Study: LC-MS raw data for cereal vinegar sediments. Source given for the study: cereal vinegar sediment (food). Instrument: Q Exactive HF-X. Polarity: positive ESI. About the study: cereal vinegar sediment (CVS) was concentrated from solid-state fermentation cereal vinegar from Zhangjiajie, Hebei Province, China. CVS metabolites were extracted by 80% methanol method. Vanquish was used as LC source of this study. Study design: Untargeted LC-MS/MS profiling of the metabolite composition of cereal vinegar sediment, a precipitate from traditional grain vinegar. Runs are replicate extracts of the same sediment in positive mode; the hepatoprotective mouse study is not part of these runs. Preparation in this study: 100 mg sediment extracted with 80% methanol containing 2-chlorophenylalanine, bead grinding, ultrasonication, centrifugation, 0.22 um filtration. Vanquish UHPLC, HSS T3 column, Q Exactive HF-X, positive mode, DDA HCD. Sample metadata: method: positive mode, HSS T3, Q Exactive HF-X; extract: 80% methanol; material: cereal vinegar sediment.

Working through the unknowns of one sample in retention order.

{"title": "S1", "rtSeconds": 356, "z": "1+", "precursor": 269.1497, "data": [[70.066, 101, "C4H8N+ loss of C9H13NO4"], [72.082, 45, "C4H10N+ loss of C9H11NO4"], [84.082, 26, "C5H10N+ loss of C8H11NO4"], [86.097, 68, "C5H12N+ loss of C8H9NO4"], [104.108, 393, "C5H14NO+ loss of C8H7NO3"], [110.072, 130], [116.071, 34, "C5H10NO2+ loss of C8H11NO2"], [126.056, 35, "C6H8NO2+ loss of C7H13NO2"], [128.032, 26], [151.087, 25, "C8H11N2O+ loss of C5H10O3"], [156.077, 428], [163.087, 26, "C9H11N2O+ loss of C4H10O3"], [179.155, 137, "C11H19N2+ loss of C2H2O4"], [181.098, 44, "C9H13N2O2+ loss of C4H8O2"], [199.108, 126, "C9H15N2O3+ loss of C4H6O"], [205.098, 87, "C11H13N2O2+ loss of C2H8O2"], [209.129, 112, "C11H17N2O2+ loss of C2H4O2"], [223.109, 43, "C11H15N2O3+ loss of C2H6O"], [224.141, 35], [251.104, 72], [251.143, 70], [269.151, 999, "precursor"]]}
Composition C13H21N2O4+; not identified further. A better scan would help confirm this. (p = 0.94)

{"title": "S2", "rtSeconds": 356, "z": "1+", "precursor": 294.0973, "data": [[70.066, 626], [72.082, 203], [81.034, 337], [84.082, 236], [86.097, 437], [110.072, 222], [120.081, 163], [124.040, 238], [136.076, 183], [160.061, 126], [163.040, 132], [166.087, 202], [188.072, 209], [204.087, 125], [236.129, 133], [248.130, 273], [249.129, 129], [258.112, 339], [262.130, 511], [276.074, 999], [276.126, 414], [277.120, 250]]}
Composition C14H16NO6+; not identified further. A better scan would help confirm this.

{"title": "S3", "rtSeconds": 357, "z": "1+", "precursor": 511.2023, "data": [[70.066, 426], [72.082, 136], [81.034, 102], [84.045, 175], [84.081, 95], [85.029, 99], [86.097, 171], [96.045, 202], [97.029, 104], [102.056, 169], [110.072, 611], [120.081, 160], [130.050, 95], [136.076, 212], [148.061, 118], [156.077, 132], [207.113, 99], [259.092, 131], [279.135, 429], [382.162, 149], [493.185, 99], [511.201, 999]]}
Losses from the precursor: C5H7NO3 to 382.162. Fragments with one fitting formula: 156.077 C6H10N3O2+, 148.061 C5H10NO4+, 136.076 C8H10NO+, 130.050 C5H8NO3+, 120.081 C8H10N+, 110.072 C5H8N3+, 102.056 C4H8NO2+, 97.029 C5H5O2+, 96.045 C5H6NO+, 86.097 C5H12N+, 85.029 C4H5O2+, 84.081 C5H10N+, 84.045 C4H6NO+, 81.034 C5H5O+, 72.082 C4H10N+, 70.066 C4H8N+. Often a marker: 136.076 (tyrosine immonium), 120.081 (phenylalanine immonium), 110.072 (histidine immonium); isomers are possible.

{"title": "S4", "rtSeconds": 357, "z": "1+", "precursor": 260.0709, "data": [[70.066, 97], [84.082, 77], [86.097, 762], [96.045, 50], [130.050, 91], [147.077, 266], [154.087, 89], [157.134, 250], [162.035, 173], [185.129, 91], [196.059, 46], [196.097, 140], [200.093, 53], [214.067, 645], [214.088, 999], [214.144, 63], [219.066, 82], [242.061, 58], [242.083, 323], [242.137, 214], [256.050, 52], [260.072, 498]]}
C9H14N3O4S+; most likely C9H13N3O4S as [M+H]+. No structure assigned.

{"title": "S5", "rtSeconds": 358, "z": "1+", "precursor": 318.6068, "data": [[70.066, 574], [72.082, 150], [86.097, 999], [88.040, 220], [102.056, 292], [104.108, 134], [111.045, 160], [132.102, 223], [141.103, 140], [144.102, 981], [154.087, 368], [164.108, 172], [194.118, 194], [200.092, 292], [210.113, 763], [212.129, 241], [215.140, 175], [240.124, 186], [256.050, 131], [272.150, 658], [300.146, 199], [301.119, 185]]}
Fragments with one fitting formula: 111.045 C6H7O2+, 104.108 C5H14NO+, 102.056 C4H8NO2+, 88.040 C3H6NO2+, 86.097 C5H12N+, 72.082 C4H10N+, 70.066 C4H8N+. Often a marker: 86.097 (leucine or isoleucine immonium), 70.066 (proline immonium); isomers are possible.

{"title": "S6", "rtSeconds": 358, "z": "1+", "precursor": 370.1492, "data": [[70.066, 372, "C4H8N+"], [72.082, 127, "C4H10N+"], [81.034, 104, "C5H5O+"], [84.045, 122, "C4H6NO+"], [84.082, 146, "C5H10N+"], [86.097, 172, "C5H12N+"], [102.056, 85, "C4H8NO2+"], [109.029, 71, "C6H5O2+"], [110.072, 149], [116.071, 99, "C5H10NO2+"], [129.103, 80], [130.087, 210, "C6H12NO2+"], [147.113, 134], [178.073, 85], [192.088, 270, "C7H14NO5+ loss of C10H10O3"], [197.129, 86], [213.124, 252], [224.078, 235, "C7H14NO7+ loss of C10H10O"], [238.093, 560, "C8H16NO7+ loss of C9H8O"], [324.152, 80], [352.141, 285, "C17H22NO7+ loss of H2O"], [370.152, 999, "precursor"]]}
Best ion formula, uncertain: C17H24NO8+. Another ion of the same compound would help confirm this. (p = 0.76)

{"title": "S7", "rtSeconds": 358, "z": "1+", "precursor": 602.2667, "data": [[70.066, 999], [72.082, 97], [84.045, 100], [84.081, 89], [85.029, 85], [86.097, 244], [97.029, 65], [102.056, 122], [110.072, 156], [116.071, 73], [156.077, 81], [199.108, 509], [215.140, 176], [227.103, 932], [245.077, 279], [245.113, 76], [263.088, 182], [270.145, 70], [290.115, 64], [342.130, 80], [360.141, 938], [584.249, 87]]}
Fragments with one fitting formula: 156.077 C6H10N3O2+, 116.071 C5H10NO2+, 110.072 C5H8N3+, 102.056 C4H8NO2+, 97.029 C5H5O2+, 86.097 C5H12N+, 85.029 C4H5O2+, 84.081 C5H10N+, 84.045 C4H6NO+, 72.082 C4H10N+, 70.066 C4H8N+. Often a marker: 110.072 (histidine immonium), 86.097 (leucine or isoleucine immonium), 70.066 (proline immonium); isomers are possible.

{"title": "S8", "rtSeconds": 358, "z": "1+", "precursor": 313.1757, "data": [[70.066, 683, "C4H8N+"], [71.069, 115], [72.082, 272, "C4H10N+"], [86.097, 556, "C5H12N+"], [96.045, 118, "C5H6NO+"], [110.072, 138], [111.045, 165, "C6H7O2+"], [116.071, 105, "C5H10NO2+ loss of C10H15NO3"], [120.081, 313, "C8H10N+ loss of C7H15NO5"], [130.050, 181, "C5H8NO3+ loss of C10H17NO2"], [156.078, 130], [166.054, 509, "C11H6N2+•"], [169.134, 163, "C9H17N2O+ loss of C6H8O4"], [197.129, 131, "C10H17N2O2+ loss of C5H8O3"], [215.140, 698, "C10H19N2O3+ loss of C5H6O2"], [216.143, 462], [223.109, 117, "C11H15N2O3+ loss of C4H10O2"], [249.124, 300, "C13H17N2O3+ loss of C2H8O2"], [260.071, 143], [267.136, 131, "C13H19N2O4+ loss of C2H6O"], [295.130, 136], [313.178, 999, "precursor"]]}
C15H25N2O5+; most likely C15H24N2O5 as [M+H]+. No structure assigned. (p = 0.71)
